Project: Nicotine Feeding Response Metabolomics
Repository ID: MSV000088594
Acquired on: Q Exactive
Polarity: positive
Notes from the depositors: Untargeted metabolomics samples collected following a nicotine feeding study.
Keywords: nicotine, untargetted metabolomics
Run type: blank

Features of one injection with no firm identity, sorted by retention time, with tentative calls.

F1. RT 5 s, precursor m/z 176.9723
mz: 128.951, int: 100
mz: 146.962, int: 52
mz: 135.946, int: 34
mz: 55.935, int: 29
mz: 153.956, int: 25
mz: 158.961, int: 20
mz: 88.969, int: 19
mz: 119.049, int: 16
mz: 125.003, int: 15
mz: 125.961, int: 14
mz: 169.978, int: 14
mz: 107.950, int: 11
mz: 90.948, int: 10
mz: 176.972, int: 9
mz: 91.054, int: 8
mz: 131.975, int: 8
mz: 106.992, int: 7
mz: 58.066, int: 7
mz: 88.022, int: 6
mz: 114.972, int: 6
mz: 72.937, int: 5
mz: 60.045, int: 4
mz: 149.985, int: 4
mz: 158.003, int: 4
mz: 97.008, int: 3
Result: Reads as inorganic or metal-containing ion.

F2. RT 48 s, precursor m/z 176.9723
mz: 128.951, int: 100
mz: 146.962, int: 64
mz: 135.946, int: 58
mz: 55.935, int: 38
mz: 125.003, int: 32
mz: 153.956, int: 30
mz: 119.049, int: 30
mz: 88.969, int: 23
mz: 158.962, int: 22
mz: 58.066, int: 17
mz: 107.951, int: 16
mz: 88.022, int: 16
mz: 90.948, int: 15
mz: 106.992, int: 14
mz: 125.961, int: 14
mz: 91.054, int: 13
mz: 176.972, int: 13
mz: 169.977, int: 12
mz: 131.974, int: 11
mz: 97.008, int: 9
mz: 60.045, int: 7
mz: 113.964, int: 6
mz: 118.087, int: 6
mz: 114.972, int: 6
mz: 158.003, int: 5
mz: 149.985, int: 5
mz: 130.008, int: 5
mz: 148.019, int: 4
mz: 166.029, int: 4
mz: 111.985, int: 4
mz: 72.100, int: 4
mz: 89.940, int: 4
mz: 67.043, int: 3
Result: Reads as inorganic or metal-containing ion.

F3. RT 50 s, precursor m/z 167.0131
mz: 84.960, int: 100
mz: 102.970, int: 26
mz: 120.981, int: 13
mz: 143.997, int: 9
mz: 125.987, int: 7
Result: Reads as inorganic or metal-containing ion.

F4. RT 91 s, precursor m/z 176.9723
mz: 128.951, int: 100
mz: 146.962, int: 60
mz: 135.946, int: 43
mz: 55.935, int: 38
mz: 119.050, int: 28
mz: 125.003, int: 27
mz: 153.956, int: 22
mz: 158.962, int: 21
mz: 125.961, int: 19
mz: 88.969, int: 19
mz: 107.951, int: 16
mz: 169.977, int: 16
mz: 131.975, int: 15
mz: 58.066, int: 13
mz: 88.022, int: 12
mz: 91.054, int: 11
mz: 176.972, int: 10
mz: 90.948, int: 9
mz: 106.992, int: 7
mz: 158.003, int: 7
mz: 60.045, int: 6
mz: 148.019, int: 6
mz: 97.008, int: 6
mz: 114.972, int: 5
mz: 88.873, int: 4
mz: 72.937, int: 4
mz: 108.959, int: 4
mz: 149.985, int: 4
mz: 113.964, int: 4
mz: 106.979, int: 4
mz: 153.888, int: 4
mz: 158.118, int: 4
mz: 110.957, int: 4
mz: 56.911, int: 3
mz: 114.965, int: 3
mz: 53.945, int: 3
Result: Reads as inorganic or metal-containing ion.

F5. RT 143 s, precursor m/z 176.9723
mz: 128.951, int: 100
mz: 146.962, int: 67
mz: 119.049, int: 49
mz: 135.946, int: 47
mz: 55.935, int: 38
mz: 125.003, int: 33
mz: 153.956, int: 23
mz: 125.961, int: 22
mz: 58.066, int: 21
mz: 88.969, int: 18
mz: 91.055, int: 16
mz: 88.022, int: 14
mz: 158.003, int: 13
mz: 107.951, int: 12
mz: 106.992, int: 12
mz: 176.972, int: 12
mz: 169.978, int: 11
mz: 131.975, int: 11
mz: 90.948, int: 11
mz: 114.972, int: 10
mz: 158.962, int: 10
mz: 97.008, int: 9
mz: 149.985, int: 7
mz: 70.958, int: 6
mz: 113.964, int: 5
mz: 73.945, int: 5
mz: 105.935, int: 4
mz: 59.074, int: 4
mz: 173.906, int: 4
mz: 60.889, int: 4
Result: Reads as inorganic or metal-containing ion.

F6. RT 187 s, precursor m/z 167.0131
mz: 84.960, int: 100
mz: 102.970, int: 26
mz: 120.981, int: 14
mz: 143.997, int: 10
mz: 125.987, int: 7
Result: Reads as inorganic or metal-containing ion.

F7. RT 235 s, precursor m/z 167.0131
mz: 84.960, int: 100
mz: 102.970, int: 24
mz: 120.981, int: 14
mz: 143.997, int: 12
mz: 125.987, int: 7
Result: Reads as inorganic or metal-containing ion.

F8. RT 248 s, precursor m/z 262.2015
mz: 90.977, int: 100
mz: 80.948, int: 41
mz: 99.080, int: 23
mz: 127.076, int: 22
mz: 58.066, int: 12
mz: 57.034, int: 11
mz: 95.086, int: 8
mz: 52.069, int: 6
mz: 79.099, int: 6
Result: Tentative composition C13H28NO4+. A better scan would help confirm this. Much of the strong signal is not assigned to this ion.

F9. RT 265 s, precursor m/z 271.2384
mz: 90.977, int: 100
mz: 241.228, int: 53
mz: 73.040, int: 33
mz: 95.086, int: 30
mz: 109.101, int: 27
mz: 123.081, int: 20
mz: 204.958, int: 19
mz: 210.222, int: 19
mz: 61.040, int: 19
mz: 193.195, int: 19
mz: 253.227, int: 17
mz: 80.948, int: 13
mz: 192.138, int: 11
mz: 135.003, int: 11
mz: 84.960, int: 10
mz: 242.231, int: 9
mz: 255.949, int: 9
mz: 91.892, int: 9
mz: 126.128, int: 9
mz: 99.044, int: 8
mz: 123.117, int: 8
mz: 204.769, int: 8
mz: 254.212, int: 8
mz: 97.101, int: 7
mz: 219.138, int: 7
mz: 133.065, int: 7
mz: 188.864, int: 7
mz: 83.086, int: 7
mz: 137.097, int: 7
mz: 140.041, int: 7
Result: Precursor loses H2O to 253.227, CH2O to 241.228. Fragments with one fitting formula: 126.128 C8H16N+, 97.101 C7H13+, 83.086 C6H11+, 73.040 C2H5N2O+.

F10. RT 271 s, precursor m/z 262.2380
mz: 262.238, int: 100 "C14H32NO3+ (precursor)"
mz: 214.217, int: 38 "C13H28NO+ loss of CH4O2"
mz: 90.977, int: 37
mz: 80.948, int: 18
mz: 58.066, int: 10 "C3H8N+"
mz: 215.220, int: 6
mz: 122.081, int: 6 "C4H12NO3+ loss of C10H20"
mz: 56.050, int: 5 "C3H6N+"
mz: 244.228, int: 5 "C14H30NO2+ loss of H2O"
mz: 118.086, int: 5 "C5H12NO2+ loss of C9H20O"
mz: 227.127, int: 4
mz: 223.120, int: 3
mz: 57.070, int: 3 "C4H9+"
mz: 74.060, int: 3 "C3H8NO+ loss of C11H24O2"
mz: 210.784, int: 3
mz: 244.254, int: 3
mz: 81.953, int: 3
Result: Composition C14H32NO3+; not identified further. Class: Organonitrogen compounds. A better scan would help confirm this.
Structure candidates for C14H32NO3 [M]+, most likely first: CCCCCCCCCC[N+](O)(CCO)CCO (in silico), p=12%; other, p=88%

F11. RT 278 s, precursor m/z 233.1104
mz: 233.111, int: 100 "C13H17N2S+ (precursor)"
mz: 151.033, int: 65 "C7H7N2S+ loss of C6H10"
mz: 152.036, int: 7
mz: 111.044, int: 6
mz: 155.107, int: 5
mz: 55.055, int: 5 "C4H7+ loss of C9H10N2S"
mz: 83.086, int: 5 "C6H11+ loss of C7H6N2S"
mz: 69.070, int: 3 "C5H9+ loss of C8H8N2S"
mz: 137.097, int: 3
mz: 97.065, int: 3
mz: 96.922, int: 3
mz: 111.081, int: 3
mz: 109.102, int: 3 "C8H13+ loss of C5H4N2S"
mz: 114.126, int: 3
mz: 209.859, int: 2
mz: 52.012, int: 2
mz: 62.898, int: 2
Result: Likely formula C13H16N2S ([M+H]+, ion C13H17N2S+).

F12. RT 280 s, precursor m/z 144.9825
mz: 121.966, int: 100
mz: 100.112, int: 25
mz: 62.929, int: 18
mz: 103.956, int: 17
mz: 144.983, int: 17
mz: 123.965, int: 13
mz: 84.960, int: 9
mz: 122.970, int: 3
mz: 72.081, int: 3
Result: Reads as inorganic or metal-containing ion.

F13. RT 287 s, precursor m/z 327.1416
mz: 137.058, int: 100 "C6H10NaO2+ loss of C8H14O5"
mz: 123.042, int: 60 "C5H8NaO2+"
mz: 197.079, int: 39
mz: 121.063, int: 25 "C6H10NaO+"
mz: 327.142, int: 22 "C14H24NaO7+ (precursor)"
mz: 253.105, int: 14
mz: 82.945, int: 9
mz: 236.879, int: 9
mz: 138.061, int: 9
mz: 90.977, int: 8
mz: 153.943, int: 8
mz: 246.862, int: 8
mz: 264.874, int: 8
mz: 164.081, int: 8
mz: 106.934, int: 8
mz: 237.222, int: 8
mz: 74.097, int: 7
mz: 80.948, int: 7
mz: 117.074, int: 7
mz: 211.134, int: 7 "C12H19O3+ loss of C2H5NaO4"
mz: 193.771, int: 7
mz: 185.013, int: 7
mz: 167.946, int: 7
mz: 92.981, int: 6 "CHO5+"
mz: 57.939, int: 6
Result: Tentative composition C14H24NaO7+.

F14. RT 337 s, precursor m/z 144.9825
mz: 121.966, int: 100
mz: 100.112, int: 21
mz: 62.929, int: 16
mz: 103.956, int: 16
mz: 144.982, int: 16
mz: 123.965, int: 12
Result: Reads as inorganic or metal-containing ion.

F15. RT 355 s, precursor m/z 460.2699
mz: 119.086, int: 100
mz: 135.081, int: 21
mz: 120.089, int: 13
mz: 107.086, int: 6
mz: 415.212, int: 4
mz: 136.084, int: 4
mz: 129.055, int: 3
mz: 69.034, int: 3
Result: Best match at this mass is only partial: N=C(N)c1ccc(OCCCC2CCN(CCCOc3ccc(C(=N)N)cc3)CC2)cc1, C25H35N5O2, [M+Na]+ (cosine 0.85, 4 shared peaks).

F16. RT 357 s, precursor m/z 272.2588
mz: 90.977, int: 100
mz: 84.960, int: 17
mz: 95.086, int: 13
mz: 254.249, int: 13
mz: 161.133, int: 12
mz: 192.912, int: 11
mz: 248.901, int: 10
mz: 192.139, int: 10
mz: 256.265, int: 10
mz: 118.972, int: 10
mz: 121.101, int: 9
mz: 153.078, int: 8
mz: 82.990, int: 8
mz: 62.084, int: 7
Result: Composition C16H34NO2+; not identified further. A better scan would help confirm this. Much of the strong signal is not assigned to this ion.
